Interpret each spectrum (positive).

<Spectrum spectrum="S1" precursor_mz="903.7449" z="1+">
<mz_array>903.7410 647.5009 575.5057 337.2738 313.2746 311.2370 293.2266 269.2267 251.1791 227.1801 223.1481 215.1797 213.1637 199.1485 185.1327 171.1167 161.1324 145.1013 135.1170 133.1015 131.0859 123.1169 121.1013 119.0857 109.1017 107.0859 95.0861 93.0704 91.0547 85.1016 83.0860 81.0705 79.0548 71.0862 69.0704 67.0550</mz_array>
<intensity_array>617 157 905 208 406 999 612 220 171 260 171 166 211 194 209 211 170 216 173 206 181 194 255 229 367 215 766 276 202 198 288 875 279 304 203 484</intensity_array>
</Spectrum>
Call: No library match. No formula scored well. Low-mass fragments fit 161.1324 C12H17+, 145.1013 C11H13+, 135.1170 C10H15+, 133.1015 C10H13+, 131.0859 C10H11+, 123.1169 C9H15+, 121.1013 C9H13+, 119.0857 C9H11+, 109.1017 C8H13+, 107.0859 C8H11+, 95.0861 C7H11+, 93.0704 C7H9+, 91.0547 C7H7+, 85.1016 C6H13+, 83.0860 C6H11+, 81.0705 C6H9+, 79.0548 C6H7+, 71.0862 C5H11+, 69.0704 C5H9+, 67.0550 C5H7+. Often a marker: 91.0547 (benzyl or tropylium); isomers are possible. Retention time: 830 s.

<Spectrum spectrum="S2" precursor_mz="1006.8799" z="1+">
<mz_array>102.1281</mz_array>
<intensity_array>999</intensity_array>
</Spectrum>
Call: Best ion formula, uncertain: C65H116NO6+. Confidence 0.72. Retention time: 837 s.
Fragment ions: 102.1281 = C6H16N+

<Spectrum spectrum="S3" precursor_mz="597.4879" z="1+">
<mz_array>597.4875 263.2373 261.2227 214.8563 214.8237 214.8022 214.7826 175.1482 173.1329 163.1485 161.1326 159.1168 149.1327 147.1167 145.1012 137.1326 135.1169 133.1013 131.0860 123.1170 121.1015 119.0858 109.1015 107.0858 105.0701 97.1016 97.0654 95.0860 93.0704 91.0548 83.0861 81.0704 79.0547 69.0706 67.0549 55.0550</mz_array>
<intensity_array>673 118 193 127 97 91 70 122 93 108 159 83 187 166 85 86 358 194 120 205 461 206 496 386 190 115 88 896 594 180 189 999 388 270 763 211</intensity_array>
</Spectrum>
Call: Best ion formula, uncertain: C39H65O4+. Retention time: 829 s.
Fragment ions: 55.0550 = C4H7+; 67.0549 = C5H7+; 69.0706 = C5H9+; 79.0547 = C6H7+; 81.0704 = C6H9+; 83.0861 = C6H11+; 91.0548 = C7H7+; 93.0704 = C7H9+; 95.0860 = C7H11+; 97.0654 = C6H9O+; 97.1016 = C7H13+; 105.0701 = C8H9+; 107.0858 = C8H11+; 109.1015 = C8H13+; 119.0858 = C9H11+; 121.1015 = C9H13+; 123.1170 = C9H15+; 131.0860 = C10H11+; 133.1013 = C10H13+; 135.1169 = C10H15+; 137.1326 = C10H17+; 145.1012 = C11H13+; 147.1167 = C11H15+; 149.1327 = C11H17+; 159.1168 = C12H15+; 161.1326 = C12H17+; 163.1485 = C12H19+; 173.1329 = C13H17+; 175.1482 = C13H19+; 261.2227 = C18H29O+; 263.2373 = C18H31O+; 597.4875 = C39H65O4+ (precursor)

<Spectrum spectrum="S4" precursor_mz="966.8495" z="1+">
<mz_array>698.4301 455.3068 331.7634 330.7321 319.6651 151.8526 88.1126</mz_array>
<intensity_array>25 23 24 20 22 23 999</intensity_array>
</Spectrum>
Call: Best ion formula, uncertain: C62H112NO6+. Confidence 0.76. Retention time: 838 s.

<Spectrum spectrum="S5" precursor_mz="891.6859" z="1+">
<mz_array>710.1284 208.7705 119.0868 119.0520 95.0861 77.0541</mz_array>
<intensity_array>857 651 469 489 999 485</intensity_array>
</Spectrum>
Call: Composition C55H96KO6+; not identified further. This ion alone may not settle the call. Retention time: 834 s.

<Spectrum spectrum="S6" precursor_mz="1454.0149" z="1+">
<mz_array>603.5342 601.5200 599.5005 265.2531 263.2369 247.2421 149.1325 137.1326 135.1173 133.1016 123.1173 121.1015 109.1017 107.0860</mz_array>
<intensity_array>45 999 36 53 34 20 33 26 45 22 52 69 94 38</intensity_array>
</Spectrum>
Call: Composition C81H147O17P2+; not identified further. Much of the strong signal is not assigned to this ion. Retention time: 830 s.

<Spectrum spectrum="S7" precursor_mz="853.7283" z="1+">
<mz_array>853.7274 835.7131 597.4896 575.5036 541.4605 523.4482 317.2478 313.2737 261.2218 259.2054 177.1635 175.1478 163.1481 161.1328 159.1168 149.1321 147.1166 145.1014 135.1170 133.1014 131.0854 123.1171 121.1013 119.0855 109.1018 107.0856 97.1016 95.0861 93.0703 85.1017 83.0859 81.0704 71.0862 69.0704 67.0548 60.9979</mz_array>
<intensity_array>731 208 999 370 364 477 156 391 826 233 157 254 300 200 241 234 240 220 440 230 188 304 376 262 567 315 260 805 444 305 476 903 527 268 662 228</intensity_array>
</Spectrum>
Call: Best ion formula, uncertain: C53H98NaO6+. Confidence 0.88. Retention time: 831 s.
Fragment ions: 67.0548 = C5H7+; 69.0704 = C5H9+; 71.0862 = C5H11+; 81.0704 = C6H9+; 83.0859 = C6H11+; 85.1017 = C6H13+; 93.0703 = C7H9+; 95.0861 = C7H11+; 97.1016 = C7H13+; 107.0856 = C8H11+; 109.1018 = C8H13+; 119.0855 = C9H11+; 121.1013 = C9H13+; 123.1171 = C9H15+; 131.0854 = C10H11+; 133.1014 = C10H13+; 135.1170 = C10H15+; 145.1014 = C11H13+; 147.1166 = C11H15+; 149.1321 = C11H17+; 159.1168 = C12H15+; 161.1328 = C12H17+; 163.1481 = C12H19+; 175.1478 = C13H19+; 177.1635 = C13H21+; 261.2218 = C18H29O+; 313.2737 = C19H37O3+; 317.2478 = C21H33O2+; 541.4605 = C34H62NaO3+; 597.4896 = C37H66NaO4+; 853.7274 = C53H98NaO6+ (precursor)

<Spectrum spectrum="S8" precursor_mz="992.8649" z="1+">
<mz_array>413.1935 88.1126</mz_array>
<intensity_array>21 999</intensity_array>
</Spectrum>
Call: Best ion formula, uncertain: C64H114NO6+. Confidence 0.87. Retention time: 837 s.
Fragment ions: 88.1126 = C5H14N+

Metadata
Sample origin: Mus musculus
Instrument: Thermo Q Exactive HF-X Orbitrap
Run details: genotype: p53 K316P mutant; method: reversed phase C18 lipidomics, positive/negative switching; strain: C57BL/6J; material: liver; extract: water/methanol/MTBE liquid-liquid partition; chromatography: Reversed phase; Acquity BEH C18 (100 x 2.1mm, 1.7um)
Dataset: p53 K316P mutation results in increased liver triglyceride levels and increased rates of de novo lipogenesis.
